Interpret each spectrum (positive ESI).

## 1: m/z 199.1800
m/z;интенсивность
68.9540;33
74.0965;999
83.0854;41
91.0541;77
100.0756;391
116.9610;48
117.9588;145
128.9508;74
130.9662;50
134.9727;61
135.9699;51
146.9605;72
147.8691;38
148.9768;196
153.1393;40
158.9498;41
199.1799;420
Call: C11H23N2O+; most likely C11H22N2O as [M+H]+. No structure assigned. Likely class: Organic carbonic acids and derivatives. This scan alone may not settle the call. RT = 6.6 min.
Peak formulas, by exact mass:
74.0965 C4H12N+
83.0854 C6H11+
91.0541 C7H7+
100.0756 C5H10NO+ loss of C6H13N
199.1799 precursor
Structure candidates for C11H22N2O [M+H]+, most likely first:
31% 3-cyclohexyl-1,1-diethylurea, CCN(CC)C(=O)NC1CCCCC1
69% none of these

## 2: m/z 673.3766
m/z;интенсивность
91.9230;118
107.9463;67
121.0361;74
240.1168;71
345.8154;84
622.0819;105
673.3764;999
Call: Ion formula C32H58NaO13+; adduct and structure open. Another ion of the same compound would help confirm this. RT = 6.8 min

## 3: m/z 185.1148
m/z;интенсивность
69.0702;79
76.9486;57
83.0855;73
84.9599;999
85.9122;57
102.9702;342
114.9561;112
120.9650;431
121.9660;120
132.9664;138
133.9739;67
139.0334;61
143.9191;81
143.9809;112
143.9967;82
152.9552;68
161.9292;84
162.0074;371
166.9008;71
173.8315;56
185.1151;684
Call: Likely inorganic or metal-containing ion. RT = 7.2 min

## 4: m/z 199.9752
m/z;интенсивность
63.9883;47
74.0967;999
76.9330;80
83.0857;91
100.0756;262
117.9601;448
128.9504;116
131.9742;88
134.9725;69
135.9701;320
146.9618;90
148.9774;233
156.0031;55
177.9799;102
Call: Likely inorganic or metal-containing ion. RT = 7.4 min

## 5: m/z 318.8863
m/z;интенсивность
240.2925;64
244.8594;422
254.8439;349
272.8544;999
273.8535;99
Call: Likely inorganic or metal-containing ion. RT = 7.7 min

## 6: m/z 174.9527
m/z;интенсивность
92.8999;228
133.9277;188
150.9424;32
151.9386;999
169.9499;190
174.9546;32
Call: Likely inorganic or metal-containing ion. RT = 8.1 min

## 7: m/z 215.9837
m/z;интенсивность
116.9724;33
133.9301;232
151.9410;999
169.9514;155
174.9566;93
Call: Likely inorganic or metal-containing ion. RT = 9.7 min

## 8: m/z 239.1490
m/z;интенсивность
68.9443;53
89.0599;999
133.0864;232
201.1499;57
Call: Tentatively pentaethylene glycol, OCCOCCOCCOCCOCCO (C10H22O6, [M+H]+). Likely class: Organooxygen compounds. RT = 11.7 min.
Peak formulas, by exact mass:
89.0599 C4H9O2+
133.0864 C6H13O3+
Structure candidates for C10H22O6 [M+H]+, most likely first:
67% pentaethylene glycol, OCCOCCOCCOCCOCCO
33% none of these

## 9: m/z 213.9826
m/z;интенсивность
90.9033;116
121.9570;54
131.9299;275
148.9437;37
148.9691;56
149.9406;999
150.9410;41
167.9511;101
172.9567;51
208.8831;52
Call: Likely inorganic or metal-containing ion. RT = 11.9 min

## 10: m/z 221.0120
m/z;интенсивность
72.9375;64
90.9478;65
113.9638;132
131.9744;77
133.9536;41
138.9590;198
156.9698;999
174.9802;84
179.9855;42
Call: Likely inorganic or metal-containing ion. RT = 11.9 min

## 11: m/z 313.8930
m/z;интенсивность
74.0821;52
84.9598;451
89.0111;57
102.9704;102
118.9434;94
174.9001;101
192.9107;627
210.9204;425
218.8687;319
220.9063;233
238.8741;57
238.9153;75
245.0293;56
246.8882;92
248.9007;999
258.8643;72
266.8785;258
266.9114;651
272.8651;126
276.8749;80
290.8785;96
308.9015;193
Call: Likely inorganic or metal-containing ion. RT = 11.9 min

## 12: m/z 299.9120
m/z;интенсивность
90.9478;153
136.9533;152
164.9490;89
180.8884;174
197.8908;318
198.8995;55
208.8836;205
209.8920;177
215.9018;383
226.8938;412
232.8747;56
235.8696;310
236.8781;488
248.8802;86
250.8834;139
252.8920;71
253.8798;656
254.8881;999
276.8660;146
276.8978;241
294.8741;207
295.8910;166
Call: Likely inorganic or metal-containing ion. RT = 12.0 min

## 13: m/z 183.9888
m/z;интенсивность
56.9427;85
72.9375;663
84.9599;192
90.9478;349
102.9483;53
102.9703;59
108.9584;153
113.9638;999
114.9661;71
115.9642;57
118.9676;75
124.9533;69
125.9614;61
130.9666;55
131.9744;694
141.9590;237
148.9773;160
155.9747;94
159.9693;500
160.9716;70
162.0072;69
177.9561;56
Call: Likely inorganic or metal-containing ion. RT = 12.1 min

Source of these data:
Instrument: Q Exactive
Sample metadata: material: bile acid standard mix; run type: standard; method: C18 reverse phase, positive ESI, Q Exactive
Study: ONR Primary Bile acids
